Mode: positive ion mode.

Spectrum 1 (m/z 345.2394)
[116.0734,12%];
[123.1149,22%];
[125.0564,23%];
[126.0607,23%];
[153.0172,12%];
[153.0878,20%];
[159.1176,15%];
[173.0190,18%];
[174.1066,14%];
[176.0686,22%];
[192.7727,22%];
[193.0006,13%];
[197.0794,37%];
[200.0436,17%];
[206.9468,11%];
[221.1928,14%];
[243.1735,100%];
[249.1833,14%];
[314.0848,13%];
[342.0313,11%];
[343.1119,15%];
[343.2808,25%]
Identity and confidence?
The ion is C20H34NaO3+. A better scan would help confirm this. Some main peaks are unassigned, so the spectrum may be mixed. tR 10.0 min.

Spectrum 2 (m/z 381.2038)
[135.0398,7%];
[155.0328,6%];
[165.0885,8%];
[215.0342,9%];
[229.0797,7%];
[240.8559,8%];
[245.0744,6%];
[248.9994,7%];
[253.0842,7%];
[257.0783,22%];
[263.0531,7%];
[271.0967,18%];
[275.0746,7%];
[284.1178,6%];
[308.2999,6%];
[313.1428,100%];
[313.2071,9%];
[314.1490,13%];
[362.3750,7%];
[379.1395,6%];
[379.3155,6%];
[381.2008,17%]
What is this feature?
Ion C24H29O4+, likely [M+H]+ of C24H28O4; structure open. A better scan would help confirm this. Estimated probability 0.87. tR 10.0 min.
Assigned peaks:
  155.0328 C7H7O4+
  215.0342 C12H7O4+
  253.0842 C16H13O3+
  257.0783 C15H13O4+
  271.0967 C16H15O4+
  313.1428 C19H21O4+ loss of C5H8
  381.2008 precursor

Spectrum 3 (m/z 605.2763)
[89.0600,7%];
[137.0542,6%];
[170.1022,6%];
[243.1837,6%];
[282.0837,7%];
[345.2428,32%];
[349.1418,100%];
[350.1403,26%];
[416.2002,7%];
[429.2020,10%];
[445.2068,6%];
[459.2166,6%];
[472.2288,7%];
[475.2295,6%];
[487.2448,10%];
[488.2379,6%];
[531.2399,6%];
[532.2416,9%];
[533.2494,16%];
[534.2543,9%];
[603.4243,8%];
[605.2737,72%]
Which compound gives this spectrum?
By mass alone: 170.1022 C6H12N5O+, 89.0600 C4H9O2+. tR 10.0 min.

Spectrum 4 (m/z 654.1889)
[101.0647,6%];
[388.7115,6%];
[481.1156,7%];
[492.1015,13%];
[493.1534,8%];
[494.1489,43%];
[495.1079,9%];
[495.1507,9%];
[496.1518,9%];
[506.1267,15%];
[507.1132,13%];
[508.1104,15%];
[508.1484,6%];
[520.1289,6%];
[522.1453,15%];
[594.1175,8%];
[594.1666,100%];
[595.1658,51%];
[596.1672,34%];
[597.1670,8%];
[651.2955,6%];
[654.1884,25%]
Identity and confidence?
Mass differences fit C2H4O2 to 594.1666, C5H8O4 to 522.1453. tR 10.0 min.

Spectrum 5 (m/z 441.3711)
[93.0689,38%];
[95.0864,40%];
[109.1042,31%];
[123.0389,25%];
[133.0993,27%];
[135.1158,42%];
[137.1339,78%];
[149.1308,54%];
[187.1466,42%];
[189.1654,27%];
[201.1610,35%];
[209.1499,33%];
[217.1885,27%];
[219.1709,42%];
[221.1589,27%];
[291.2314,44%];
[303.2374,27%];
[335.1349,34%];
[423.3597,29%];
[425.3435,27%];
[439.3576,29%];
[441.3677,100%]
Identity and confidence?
The ion is C30H49O2+. tR 10.0 min.

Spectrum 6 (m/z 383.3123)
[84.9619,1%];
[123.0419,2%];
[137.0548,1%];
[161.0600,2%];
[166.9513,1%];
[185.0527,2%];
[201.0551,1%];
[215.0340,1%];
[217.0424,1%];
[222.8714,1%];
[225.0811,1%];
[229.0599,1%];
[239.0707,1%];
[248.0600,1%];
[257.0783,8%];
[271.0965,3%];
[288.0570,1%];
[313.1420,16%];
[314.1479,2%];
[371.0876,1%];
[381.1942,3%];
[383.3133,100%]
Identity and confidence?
Not annotated. tR 10.1 min.

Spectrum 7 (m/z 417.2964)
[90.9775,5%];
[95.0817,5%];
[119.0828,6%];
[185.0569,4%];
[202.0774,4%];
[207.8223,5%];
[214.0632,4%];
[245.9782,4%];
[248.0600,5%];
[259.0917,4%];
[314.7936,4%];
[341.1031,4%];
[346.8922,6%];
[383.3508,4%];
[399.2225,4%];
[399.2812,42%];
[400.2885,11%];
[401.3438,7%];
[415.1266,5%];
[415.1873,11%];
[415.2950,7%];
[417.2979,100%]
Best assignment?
Ion formula probably C24H42NaO4+. A better scan would help confirm this. tR 10.1 min.

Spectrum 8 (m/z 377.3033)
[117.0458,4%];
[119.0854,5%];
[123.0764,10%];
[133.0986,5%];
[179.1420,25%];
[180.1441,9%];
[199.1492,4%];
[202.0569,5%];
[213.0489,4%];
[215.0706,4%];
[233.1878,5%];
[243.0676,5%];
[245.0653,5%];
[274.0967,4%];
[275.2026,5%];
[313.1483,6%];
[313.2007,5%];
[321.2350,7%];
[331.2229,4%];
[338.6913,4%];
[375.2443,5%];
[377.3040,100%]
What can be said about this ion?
Ion formula probably C24H41O3+. tR 10.1 min.

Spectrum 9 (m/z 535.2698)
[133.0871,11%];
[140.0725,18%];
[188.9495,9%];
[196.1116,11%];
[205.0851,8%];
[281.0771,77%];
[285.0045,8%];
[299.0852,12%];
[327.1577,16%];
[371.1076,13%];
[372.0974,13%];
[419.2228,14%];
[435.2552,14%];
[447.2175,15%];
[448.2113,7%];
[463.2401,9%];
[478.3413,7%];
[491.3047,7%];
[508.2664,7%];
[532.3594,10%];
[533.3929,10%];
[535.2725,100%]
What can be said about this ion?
Ion formula probably C30H36FN4O4+. Estimated probability 0.58. tR 10.1 min.
Assigned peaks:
  281.0771 C15H11N3O3+•
  299.0852 C21H12FO+
  463.2401 C28H32FN2O3+ loss of C2H4N2O
  535.2725 precursor
Ranked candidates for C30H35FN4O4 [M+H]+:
  CC(C)(C)OC(=O)N1CCC2(CC1)CCN(C(=O)c1cc(Cc3n[nH]c(=O)c4ccccc34)ccc1F)CC2 38%
  not listed 62%

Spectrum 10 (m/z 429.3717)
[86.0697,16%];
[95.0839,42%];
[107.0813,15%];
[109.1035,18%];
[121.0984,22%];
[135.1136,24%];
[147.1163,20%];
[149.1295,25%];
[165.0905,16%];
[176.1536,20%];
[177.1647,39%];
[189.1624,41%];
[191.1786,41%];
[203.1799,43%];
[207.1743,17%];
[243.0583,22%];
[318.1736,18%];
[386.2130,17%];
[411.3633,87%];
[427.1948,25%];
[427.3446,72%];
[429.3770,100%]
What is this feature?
By mass alone: 147.1163 C11H15+, 86.0697 C3H8N3+. tR 10.1 min.

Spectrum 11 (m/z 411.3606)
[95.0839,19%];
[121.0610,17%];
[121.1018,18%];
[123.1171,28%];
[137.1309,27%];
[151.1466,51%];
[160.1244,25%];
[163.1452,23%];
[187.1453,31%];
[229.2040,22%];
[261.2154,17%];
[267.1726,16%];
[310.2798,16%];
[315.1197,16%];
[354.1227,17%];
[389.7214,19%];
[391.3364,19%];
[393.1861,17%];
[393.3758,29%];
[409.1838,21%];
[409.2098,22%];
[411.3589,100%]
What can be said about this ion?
Ion formula probably C29H47O+. A better scan would help confirm this. Some main peaks are unassigned, so the spectrum may be mixed. tR 10.1 min.

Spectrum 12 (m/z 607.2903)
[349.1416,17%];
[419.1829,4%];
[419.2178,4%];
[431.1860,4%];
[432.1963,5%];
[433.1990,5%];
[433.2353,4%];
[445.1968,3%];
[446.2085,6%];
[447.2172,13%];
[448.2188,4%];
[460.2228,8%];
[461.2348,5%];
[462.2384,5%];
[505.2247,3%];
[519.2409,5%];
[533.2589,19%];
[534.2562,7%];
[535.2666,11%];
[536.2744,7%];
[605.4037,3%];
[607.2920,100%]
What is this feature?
Ion C36H39N4O5+, likely [M+H]+ of C36H38N4O5; structure open. Likely class: Tetrapyrroles and derivatives. Estimated probability 0.78. tR 10.1 min.
Assigned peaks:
  419.2178 C27H31O4+
  432.1963 C30H26NO2+
  445.1968 C28H29O5+
  461.2348 C30H29N4O+
  505.2247 C31H29N4O3+
  519.2409 C34H33NO4+•
  535.2666 C33H35N4O3+ loss of C3H4O2
  536.2744 C35H38NO4+ loss of CHN3O
  607.2920 precursor

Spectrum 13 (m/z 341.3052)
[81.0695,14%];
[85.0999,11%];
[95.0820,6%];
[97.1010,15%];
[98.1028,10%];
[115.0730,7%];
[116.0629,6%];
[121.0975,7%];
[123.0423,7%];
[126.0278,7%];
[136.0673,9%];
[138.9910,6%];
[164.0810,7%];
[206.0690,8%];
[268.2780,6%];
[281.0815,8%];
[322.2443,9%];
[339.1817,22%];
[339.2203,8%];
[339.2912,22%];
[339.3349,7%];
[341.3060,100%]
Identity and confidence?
Ion formula probably C21H41O3+. A better scan would help confirm this. tR 10.1 min.

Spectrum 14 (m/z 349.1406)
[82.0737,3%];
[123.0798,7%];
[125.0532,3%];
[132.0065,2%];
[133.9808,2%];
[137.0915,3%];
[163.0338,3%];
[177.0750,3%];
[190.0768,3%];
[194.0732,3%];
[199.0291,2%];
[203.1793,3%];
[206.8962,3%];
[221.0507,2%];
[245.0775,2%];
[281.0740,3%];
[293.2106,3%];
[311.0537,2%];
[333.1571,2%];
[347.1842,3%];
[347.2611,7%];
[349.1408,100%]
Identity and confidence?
Ion formula probably C20H22NaO4+. tR 10.2 min.

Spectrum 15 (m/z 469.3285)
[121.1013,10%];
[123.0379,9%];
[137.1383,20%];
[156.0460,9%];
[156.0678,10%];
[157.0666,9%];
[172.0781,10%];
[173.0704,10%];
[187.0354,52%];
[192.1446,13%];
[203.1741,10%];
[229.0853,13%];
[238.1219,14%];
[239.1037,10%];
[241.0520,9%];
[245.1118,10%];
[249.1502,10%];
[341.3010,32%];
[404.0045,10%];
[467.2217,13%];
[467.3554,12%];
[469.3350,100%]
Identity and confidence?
By mass alone: 121.1013 C9H13+. tR 10.2 min.

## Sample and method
Organism or sample type: Citrus sinensis
MS platform: maXis 4G
Preparation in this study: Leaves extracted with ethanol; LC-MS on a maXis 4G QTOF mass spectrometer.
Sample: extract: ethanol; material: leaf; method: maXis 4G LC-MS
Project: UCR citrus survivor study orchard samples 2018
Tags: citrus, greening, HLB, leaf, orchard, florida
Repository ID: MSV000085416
